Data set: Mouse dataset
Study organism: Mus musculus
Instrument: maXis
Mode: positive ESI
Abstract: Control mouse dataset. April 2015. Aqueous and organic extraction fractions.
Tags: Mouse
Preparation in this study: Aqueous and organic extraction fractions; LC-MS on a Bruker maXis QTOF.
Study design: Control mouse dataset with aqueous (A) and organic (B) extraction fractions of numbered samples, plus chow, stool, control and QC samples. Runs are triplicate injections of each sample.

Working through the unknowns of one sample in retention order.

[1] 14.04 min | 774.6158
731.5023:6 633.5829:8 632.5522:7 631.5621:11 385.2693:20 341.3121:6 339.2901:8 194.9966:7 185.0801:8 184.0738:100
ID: Unassigned.

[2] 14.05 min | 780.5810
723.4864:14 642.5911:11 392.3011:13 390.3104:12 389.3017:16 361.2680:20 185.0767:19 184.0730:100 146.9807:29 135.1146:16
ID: Not annotated.

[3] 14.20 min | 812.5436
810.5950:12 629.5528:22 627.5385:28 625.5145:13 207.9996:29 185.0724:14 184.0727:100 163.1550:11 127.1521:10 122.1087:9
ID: Peaks explained: 629.5528 C41H73O4+, 207.9996 C5H7NO6P+. Likely the lipid PS 38:4 (C44H78NO10P, [M+H]+).
